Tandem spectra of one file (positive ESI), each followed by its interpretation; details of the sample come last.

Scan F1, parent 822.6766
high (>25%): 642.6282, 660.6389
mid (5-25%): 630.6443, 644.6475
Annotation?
The ion is C49H92NO8+. A better scan would help confirm this. Estimated probability 0.93. Retention time: 61.7 min.
Fragment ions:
642.6282: C44H82O2+•

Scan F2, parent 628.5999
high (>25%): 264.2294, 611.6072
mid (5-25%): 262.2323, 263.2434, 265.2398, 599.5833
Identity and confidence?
The ion is C42H78NO2+. A better scan would help confirm this. Much of the strong signal is not assigned to this ion. Retention time: 62.1 min.

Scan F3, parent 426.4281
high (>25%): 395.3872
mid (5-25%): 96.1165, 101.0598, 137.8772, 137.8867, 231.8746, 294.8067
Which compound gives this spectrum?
Neutral losses: CH5N to 395.3872. Ranked ion formulas (unconfirmed): C27H56NO2+ (score 0.62, explains 53%). The first would be C27H55NO2 as [M+H]+. Assuming C27H56NO2+: assigned ions: 395.3872 C26H51O2+, 101.0598 C5H9O2+. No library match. Retention time: 62.1 min.

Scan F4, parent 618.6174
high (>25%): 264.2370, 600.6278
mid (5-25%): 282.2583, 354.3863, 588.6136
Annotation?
The ion is C41H80NO2+. A better scan would help confirm this. Much of the strong signal is not assigned to this ion. Retention time: 62.4 min.

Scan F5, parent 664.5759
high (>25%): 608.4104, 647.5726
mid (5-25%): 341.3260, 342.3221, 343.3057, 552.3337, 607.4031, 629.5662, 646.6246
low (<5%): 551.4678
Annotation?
Tentative composition C41H76NO5+. What was isolated is the M+2 isotope of that ion. Retention time: 61.8 min.

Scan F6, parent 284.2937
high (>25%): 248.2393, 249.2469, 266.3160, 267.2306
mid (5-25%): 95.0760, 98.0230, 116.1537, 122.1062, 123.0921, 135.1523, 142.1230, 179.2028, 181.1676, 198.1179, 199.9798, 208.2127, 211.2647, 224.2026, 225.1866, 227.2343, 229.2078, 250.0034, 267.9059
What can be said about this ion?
Tentative composition C18H38NO+. Retention time: 61.9 min.

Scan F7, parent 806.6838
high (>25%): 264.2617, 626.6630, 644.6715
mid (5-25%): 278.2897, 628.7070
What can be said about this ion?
Tentative composition C49H92NO7+. Retention time: 62.2 min.

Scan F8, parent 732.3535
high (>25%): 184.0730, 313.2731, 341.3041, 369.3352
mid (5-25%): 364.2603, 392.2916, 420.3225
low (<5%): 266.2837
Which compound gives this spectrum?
Ranked ion formulas (unconfirmed): C36H55NNaO13+ (score 0.22, explains 93%). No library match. Retention time: 62.3 min.

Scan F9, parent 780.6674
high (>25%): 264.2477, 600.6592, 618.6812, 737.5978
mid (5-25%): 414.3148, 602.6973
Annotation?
The ion is C47H90NO7+. A better scan would help confirm this. Retention time: 62.3 min.

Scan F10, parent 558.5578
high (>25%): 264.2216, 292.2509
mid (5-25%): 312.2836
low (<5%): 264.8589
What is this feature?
The ion is C38H72NO+. A better scan would help confirm this. Much of the strong signal is not assigned to this ion. Retention time: 61.7 min.

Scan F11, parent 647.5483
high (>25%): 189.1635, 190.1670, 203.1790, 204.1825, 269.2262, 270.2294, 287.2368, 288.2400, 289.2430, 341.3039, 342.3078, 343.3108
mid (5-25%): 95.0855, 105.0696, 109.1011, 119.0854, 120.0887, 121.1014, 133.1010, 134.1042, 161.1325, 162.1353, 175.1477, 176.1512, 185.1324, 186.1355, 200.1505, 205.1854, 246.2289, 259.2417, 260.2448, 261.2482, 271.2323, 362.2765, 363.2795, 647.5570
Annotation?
Small ions: 161.1325 C12H17+, 133.1010 C10H13+, 121.1014 C9H13+, 119.0854 C9H11+, 109.1011 C8H13+, 105.0696 C8H9+, 95.0855 C7H11+. No confident formula. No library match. Retention time: 61.6 min.

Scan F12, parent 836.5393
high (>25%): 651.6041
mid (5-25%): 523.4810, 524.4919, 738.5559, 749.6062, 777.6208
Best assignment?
The ion is C46H79NO10P+. A better scan would help confirm this. Estimated probability 0.98. Retention time: 62.3 min.
Fragment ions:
651.6041: C45H79O2+
738.5559: C43H79O7P+•

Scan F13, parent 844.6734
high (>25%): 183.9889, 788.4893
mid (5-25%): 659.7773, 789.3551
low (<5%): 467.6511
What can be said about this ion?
The ion is C48H95NO8P+. A better scan would help confirm this. Retention time: 62.5 min.

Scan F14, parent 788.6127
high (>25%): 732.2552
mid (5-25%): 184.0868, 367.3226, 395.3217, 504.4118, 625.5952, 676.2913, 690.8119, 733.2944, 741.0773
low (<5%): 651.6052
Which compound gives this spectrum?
Tentative composition C44H87NO8P+. Much of the strong signal is not assigned to this ion. Retention time: 62.0 min.

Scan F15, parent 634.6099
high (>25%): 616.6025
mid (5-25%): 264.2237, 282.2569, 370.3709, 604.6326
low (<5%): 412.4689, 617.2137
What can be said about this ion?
Tentative composition C41H80NO3+. A better scan would help confirm this. Estimated probability 0.70. Retention time: 61.6 min.
Fragment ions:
616.6025: C41H78NO2+ (H2O lost)

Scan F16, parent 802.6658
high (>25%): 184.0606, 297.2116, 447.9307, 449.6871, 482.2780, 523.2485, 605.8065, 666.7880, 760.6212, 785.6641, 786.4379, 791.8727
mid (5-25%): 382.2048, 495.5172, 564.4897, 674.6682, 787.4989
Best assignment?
Tentative composition C46H93NO7P+. A better scan would help confirm this. Retention time: 62.1 min.

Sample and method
Source: Mus musculus
Mass spectrometer: LTQ Orbitrap Velos
Study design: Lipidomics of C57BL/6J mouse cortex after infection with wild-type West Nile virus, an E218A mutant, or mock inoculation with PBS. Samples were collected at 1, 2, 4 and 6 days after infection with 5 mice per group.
Material: brain cortex
Treatment: West Nile virus E218A mutant
Time: 4 days
Extract: MPLEx chloroform/methanol, lipid phase
Method: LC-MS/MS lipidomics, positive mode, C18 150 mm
Strain: C57BL/6J
Dataset: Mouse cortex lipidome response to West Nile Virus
